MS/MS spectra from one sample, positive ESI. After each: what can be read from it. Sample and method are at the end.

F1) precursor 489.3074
137.0457 100
136.0602 18 C4H10NO4+
471.3356 17
444.3456 9
138.0471 9
445.3424 6
443.3286 5
201.1205 5
446.3447 5
472.3363 4
247.0778 4
119.0387 4
227.1801 3
136.0831 3
181.1576 3
288.1210 3
175.1529 3
245.1339 3
135.1137 3
456.3578 3
196.0798 3
286.0183 3
471.2753 3
245.2304 3
241.1555 3
127.1188 3
247.1725 3
135.0832 3
ID: Best ion formula, uncertain: C26H41N4O5+. Estimated probability 0.52. Retention time: 11.1 min.

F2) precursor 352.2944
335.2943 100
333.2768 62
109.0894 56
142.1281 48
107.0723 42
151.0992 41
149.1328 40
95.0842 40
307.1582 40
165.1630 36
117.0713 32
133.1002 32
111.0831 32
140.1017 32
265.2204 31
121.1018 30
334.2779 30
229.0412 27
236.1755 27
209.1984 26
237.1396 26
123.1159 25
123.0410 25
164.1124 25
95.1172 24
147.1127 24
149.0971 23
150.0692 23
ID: Formula candidates: C20H38N3O2+ 0.09. By mass alone: 121.1018 C9H13+. Retention time: 12.1 min.

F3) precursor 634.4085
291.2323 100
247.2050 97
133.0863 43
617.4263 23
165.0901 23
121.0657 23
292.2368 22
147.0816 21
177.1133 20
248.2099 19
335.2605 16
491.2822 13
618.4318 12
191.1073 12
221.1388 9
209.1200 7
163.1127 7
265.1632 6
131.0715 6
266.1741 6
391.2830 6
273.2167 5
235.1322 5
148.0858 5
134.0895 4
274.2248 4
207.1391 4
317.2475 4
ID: Formula candidates: C39H56NO6+ 0.09. Retention time: 11.5 min.

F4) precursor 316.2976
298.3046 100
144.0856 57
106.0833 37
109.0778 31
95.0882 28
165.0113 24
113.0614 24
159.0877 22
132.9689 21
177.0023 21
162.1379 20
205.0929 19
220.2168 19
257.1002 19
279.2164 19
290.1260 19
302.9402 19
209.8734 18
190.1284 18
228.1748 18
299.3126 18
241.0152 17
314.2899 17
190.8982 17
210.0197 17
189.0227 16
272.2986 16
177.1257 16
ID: By mass alone: 113.0614 C6H9O2+, 109.0778 C6H9N2+. Retention time: 9.8 min.

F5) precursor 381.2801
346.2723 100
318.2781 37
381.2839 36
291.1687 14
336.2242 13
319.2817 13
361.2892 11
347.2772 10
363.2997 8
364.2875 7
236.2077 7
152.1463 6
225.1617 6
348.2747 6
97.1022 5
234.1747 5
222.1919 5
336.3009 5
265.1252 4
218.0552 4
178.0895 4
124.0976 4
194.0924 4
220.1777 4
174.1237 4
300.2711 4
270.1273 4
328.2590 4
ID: Neutral losses: C2H7N to 336.2242. By mass alone: 97.1022 C7H13+. Retention time: 11.2 min.

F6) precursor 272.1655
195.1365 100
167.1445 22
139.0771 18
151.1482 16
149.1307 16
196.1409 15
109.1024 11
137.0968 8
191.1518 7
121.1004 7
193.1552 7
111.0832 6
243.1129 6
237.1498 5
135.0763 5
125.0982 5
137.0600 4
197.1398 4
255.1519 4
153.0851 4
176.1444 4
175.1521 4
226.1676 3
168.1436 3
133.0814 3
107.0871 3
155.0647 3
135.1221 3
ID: Formula candidates: C17H22NO2+ 0.83. Top candidate: [M+H]+ of C17H21NO2. If C17H22NO2+: main product ions: 195.1365 C12H19O2+, 167.1445 C11H19O+, 151.1482 C11H19+, 149.1307 C11H17+, 139.0771 C8H11O2+, 137.0968 C9H13O+, 137.0600 C8H9O2+, 121.1004 C9H13+, 109.1024 C8H13+. Retention time: 10.3 min.

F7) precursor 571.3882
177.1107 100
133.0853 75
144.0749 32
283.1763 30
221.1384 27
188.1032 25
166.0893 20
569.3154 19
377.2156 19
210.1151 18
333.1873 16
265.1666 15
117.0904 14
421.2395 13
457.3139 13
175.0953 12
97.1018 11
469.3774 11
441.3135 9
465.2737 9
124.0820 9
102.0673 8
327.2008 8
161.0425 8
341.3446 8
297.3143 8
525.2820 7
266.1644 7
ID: By mass alone: 144.0749 C5H10N3O2+, 97.1018 C7H13+. Retention time: 14.3 min.

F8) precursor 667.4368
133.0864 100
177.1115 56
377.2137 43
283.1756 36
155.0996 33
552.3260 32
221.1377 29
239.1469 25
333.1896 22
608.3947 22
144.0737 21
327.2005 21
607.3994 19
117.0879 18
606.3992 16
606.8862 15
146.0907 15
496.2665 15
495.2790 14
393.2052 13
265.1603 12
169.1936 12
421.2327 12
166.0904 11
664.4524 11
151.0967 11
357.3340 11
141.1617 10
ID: By mass alone: 169.1936 C12H25+, 146.0907 C5H12N3O2+. Retention time: 13.4 min.

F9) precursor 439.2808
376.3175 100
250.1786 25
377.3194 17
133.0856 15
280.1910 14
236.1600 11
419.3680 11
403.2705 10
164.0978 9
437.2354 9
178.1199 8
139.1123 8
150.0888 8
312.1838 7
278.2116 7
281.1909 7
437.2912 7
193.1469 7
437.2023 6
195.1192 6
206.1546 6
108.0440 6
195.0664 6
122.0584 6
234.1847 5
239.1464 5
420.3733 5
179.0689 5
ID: Formula candidates: C21H44O7P+ 0.22. Retention time: 12.0 min.

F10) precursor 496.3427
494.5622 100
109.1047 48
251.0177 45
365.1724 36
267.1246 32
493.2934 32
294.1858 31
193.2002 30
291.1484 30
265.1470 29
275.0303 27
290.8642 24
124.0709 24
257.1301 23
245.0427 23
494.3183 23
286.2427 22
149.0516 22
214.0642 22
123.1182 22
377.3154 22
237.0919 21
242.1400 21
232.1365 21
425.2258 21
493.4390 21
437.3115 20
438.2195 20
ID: By mass alone: 123.1182 C9H15+. Retention time: 12.8 min.

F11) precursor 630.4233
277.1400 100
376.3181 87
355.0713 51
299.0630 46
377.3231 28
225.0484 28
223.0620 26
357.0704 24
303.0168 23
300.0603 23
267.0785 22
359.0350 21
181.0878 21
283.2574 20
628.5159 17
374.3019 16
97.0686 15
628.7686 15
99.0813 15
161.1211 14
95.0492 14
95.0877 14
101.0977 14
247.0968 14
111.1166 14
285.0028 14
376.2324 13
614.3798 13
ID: By mass alone: 111.1166 C8H15+, 101.0977 C6H13O+. Retention time: 12.6 min.

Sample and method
Species named by the depositors: Colostethus panamansis
Mass spectrometer: maXis
Sample metadata: medium: R2A broth; extract: ethyl acetate; setting: dorsal skin
Study: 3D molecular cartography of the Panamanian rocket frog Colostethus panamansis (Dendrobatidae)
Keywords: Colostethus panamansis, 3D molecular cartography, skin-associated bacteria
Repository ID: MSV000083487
